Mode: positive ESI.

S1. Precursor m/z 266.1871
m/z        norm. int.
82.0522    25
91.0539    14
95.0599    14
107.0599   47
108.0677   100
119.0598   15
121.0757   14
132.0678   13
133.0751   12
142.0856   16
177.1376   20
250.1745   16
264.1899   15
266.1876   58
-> Small ions: 107.0599 C6H7N2+, 95.0599 C5H7N2+, 91.0539 C7H7+. Formula candidates: C14H24N3O2+ 0.09. tR 410 s.

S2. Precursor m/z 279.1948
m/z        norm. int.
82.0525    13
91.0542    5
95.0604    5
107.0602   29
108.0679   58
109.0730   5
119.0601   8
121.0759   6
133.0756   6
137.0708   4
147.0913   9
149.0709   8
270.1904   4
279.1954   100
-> Small ions: 91.0542 C7H7+. tR 414 s.

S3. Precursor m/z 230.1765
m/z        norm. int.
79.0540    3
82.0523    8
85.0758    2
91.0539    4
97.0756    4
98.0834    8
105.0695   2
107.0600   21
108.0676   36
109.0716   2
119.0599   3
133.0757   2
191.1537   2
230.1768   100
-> Unknown. tR 408 s.

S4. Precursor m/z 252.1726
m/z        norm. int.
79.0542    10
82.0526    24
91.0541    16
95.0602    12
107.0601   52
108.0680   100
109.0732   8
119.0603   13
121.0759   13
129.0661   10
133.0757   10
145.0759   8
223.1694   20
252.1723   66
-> Small ions: 91.0541 C7H7+, 79.0542 C6H7+. Commonly read as 91.0541 (benzyl or tropylium), though other structures fit. tR 416 s.

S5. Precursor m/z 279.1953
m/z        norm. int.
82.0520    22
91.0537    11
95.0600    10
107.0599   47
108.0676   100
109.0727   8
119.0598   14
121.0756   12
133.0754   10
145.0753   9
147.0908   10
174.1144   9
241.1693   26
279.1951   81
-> Unassigned. tR 412 s.

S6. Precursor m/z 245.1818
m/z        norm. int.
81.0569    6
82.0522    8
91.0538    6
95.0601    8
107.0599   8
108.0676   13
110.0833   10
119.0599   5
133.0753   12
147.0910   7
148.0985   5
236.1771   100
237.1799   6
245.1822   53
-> No confident match or formula. tR 408 s.

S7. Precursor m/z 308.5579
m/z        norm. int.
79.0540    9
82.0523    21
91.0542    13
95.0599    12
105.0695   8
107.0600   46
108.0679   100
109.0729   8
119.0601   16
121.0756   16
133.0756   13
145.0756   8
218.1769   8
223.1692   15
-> Small ions: 107.0600 C6H7N2+, 105.0695 C8H9+, 95.0599 C5H7N2+, 91.0542 C7H7+, 79.0540 C6H7+. tR 416 s.

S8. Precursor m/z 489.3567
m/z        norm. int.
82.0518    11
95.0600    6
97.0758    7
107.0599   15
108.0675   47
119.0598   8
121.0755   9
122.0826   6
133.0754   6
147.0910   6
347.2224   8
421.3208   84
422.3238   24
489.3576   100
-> Small ions: 119.0598 C7H7N2+, 107.0599 C6H7N2+, 97.0758 C5H9N2+, 95.0600 C5H7N2+. tR 410 s.

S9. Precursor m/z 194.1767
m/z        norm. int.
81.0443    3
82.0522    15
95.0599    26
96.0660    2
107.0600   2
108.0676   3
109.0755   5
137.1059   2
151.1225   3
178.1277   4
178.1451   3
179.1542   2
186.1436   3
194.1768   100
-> Small ions: 151.1225 C9H15N2+. tR 411 s.

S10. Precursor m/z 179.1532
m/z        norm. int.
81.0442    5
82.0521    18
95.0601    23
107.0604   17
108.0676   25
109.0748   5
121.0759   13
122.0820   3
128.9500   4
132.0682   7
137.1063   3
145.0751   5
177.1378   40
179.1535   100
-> Likely formula C11H18N2 ([M+H]+, ion C11H19N2+). (p = 0.86). tR 413 s.
Assigned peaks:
m/z 179.1535 C11H19N2+ precursor
m/z 137.1063 C8H13N2+ (loss of C3H6)
m/z 109.0748 C6H9N2+ (loss of C5H10)
m/z 107.0604 C6H7N2+ (loss of C5H12)
m/z 95.0601 C5H7N2+ (loss of C6H12)
m/z 81.0442 C4H5N2+ (loss of C7H14)
Ranked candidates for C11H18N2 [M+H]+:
2-heptylpyrazine, CCCCCCCc1cnccn1 (5%)
2-[(E)-oct-1-enyl]-1H-imidazole, CCCCCCC=Cc1ncc[nH]1 (5%)
other (90%)

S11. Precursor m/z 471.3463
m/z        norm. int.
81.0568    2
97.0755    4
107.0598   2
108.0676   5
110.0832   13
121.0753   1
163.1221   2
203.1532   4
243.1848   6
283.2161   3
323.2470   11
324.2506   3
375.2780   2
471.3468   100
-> Small ions: 97.0755 C5H9N2+. tR 410 s.

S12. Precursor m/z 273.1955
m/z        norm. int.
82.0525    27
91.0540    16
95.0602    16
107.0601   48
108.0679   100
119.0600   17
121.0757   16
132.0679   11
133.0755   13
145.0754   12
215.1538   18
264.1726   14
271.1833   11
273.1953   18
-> Small ions: 119.0600 C7H7N2+, 95.0602 C5H7N2+, 91.0540 C7H7+. Commonly read as 91.0540 (benzyl or tropylium), though other structures fit. Formula candidates: C17H25N2O+ 0.34. tR 415 s.

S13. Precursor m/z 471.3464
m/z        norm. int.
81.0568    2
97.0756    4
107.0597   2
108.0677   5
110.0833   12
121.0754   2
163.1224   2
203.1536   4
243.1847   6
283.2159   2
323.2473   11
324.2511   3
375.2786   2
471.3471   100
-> Small ions: 97.0756 C5H9N2+. tR 411 s.

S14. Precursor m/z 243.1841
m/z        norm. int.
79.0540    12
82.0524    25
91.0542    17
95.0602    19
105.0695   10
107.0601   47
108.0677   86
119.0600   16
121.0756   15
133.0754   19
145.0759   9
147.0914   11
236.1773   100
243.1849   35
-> Small ions: 119.0600 C7H7N2+, 105.0695 C8H9+, 95.0602 C5H7N2+, 91.0542 C7H7+, 79.0540 C6H7+. Commonly read as 91.0542 (benzyl or tropylium), though other structures fit. tR 415 s.

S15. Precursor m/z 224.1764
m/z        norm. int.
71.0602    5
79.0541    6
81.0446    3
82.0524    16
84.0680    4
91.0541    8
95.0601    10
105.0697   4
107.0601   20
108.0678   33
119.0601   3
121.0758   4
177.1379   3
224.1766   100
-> Small ions: 107.0601 C6H7N2+, 105.0697 C8H9+, 95.0601 C5H7N2+, 91.0541 C7H7+, 81.0446 C4H5N2+, 79.0541 C6H7+, 71.0602 C3H7N2+. Commonly read as 91.0541 (benzyl or tropylium), though other structures fit. Formula candidates: C12H22N3O+ 0.09. tR 411 s.

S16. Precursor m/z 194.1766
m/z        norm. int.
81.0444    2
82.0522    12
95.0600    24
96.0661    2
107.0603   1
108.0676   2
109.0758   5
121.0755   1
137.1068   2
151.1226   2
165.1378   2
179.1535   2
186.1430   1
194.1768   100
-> Small ions: 151.1226 C9H15N2+, 137.1068 C8H13N2+. tR 410 s.

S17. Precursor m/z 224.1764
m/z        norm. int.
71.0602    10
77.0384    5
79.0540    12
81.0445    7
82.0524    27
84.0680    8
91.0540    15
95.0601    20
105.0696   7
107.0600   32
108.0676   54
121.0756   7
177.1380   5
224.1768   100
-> Small ions: 107.0600 C6H7N2+, 105.0696 C8H9+, 95.0601 C5H7N2+, 91.0540 C7H7+, 81.0445 C4H5N2+, 79.0540 C6H7+, 77.0384 C6H5+, 71.0602 C3H7N2+. Commonly read as 91.0540 (benzyl or tropylium), though other structures fit. Formula candidates: C12H22N3O+ 0.11. tR 408 s.

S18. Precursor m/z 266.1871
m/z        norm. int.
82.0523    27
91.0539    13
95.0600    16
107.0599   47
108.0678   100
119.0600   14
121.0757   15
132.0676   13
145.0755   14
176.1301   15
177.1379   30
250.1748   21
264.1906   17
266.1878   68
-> Small ions: 119.0600 C7H7N2+, 107.0599 C6H7N2+, 95.0600 C5H7N2+, 91.0539 C7H7+. Formula candidates: C14H24N3O2+ 0.08. tR 409 s.

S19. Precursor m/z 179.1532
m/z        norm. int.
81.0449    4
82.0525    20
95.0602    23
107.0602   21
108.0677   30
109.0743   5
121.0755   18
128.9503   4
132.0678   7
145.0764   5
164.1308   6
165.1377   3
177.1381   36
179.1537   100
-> Likely formula C11H18N2 ([M+H]+, ion C11H19N2+). (p = 0.86). tR 415 s.
Assigned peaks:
m/z 179.1537 C11H19N2+ precursor
m/z 165.1377 C10H17N2+ (loss of CH2)
m/z 107.0602 C6H7N2+ (loss of C5H12)
m/z 95.0602 C5H7N2+ (loss of C6H12)
m/z 81.0449 C4H5N2+ (loss of C7H14)
Ranked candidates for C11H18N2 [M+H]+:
2-heptylpyrazine, CCCCCCCc1cnccn1 (5%)
2-[(E)-oct-1-enyl]-1H-imidazole, CCCCCCC=Cc1ncc[nH]1 (5%)
other (90%)

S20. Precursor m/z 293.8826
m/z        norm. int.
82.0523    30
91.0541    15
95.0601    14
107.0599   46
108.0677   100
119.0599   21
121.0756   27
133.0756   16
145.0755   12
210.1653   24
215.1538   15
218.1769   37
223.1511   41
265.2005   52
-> Small ions: 91.0541 C7H7+. Commonly read as 91.0541 (benzyl or tropylium), though other structures fit. tR 407 s.

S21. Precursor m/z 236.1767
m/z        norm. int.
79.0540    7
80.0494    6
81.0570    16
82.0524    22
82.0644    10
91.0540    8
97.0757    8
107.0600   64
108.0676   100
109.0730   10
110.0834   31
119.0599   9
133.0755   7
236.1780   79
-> Small ions: 119.0599 C7H7N2+, 107.0600 C6H7N2+, 97.0757 C5H9N2+, 91.0540 C7H7+, 80.0494 C5H6N+, 79.0540 C6H7+. tR 409 s.

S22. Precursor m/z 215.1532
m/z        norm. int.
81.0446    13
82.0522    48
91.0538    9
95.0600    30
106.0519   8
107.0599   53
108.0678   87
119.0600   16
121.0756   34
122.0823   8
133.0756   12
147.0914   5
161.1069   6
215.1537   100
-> Likely formula C14H18N2 ([M+H]+, ion C14H19N2+). (p = 0.73). tR 407 s.
Assigned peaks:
m/z 119.0600 C7H7N2+ (loss of C7H12)
m/z 107.0599 C6H7N2+
m/z 95.0600 C5H7N2+
m/z 91.0538 C7H7+
m/z 81.0446 C4H5N2+

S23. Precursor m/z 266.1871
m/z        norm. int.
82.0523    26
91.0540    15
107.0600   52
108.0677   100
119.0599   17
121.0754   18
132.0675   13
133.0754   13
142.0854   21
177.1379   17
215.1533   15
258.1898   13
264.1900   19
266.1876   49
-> Small ions: 119.0599 C7H7N2+, 107.0600 C6H7N2+, 91.0540 C7H7+. Formula candidates: C14H24N3O2+ 0.08. tR 411 s.

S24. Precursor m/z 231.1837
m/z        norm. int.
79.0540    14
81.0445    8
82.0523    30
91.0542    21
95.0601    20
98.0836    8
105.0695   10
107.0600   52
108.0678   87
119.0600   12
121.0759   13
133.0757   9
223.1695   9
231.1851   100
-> Likely formula C15H22N2 ([M+H]+, ion C15H23N2+). (p = 0.82). tR 416 s.
Assigned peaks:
m/z 231.1851 C15H23N2+ precursor
m/z 119.0600 C7H7N2+
m/z 107.0600 C6H7N2+
m/z 105.0695 C8H9+
m/z 95.0601 C5H7N2+
m/z 91.0542 C7H7+
m/z 81.0445 C4H5N2+
m/z 79.0540 C6H7+

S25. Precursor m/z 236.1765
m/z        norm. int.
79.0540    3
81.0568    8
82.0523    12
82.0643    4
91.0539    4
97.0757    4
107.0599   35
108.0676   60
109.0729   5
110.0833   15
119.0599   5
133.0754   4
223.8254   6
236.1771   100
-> Small ions: 119.0599 C7H7N2+, 107.0599 C6H7N2+, 97.0757 C5H9N2+, 91.0539 C7H7+, 79.0540 C6H7+. tR 408 s.

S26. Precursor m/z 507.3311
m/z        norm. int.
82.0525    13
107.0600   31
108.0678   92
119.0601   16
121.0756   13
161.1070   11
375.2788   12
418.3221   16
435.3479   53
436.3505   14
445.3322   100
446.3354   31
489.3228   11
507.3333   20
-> Ion formula probably C30H43N4O3+. (p = 0.59). tR 413 s.
Assigned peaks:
m/z 507.3333 C30H43N4O3+ precursor
m/z 489.3228 C30H41N4O2+ (loss of H2O)
m/z 445.3322 C29H41N4+ (loss of CH2O3)
m/z 435.3479 C28H43N4+ (loss of C2O3)
m/z 418.3221 C28H40N3+ (loss of C2H3NO3)
m/z 375.2788 C26H35N2+
m/z 119.0601 C7H7N2+
m/z 107.0600 C6H7N2+

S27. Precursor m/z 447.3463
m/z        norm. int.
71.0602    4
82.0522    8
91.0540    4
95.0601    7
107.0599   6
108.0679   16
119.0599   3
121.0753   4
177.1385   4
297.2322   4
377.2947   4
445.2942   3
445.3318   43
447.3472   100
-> Small ions: 119.0599 C7H7N2+, 107.0599 C6H7N2+, 95.0601 C5H7N2+, 91.0540 C7H7+, 71.0602 C3H7N2+. tR 409 s.

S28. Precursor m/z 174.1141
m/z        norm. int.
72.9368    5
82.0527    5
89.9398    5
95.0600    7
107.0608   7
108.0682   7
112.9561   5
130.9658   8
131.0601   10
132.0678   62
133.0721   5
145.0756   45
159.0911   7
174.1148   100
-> Small ions: 95.0600 C5H7N2+. tR 416 s.

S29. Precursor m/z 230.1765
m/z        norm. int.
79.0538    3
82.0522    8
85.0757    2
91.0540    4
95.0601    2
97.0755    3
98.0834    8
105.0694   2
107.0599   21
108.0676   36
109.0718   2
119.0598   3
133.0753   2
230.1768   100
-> Unknown. tR 410 s.

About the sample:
Sample origin: Spongionella (sponge)
Method: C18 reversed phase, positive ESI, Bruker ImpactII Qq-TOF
Setting: Solomon Islands
Extract: dichloromethane-methanol (1:1)
Material: frozen sponge tissue
Project: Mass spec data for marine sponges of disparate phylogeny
Tags: Marine sponge, Natural products
Accession: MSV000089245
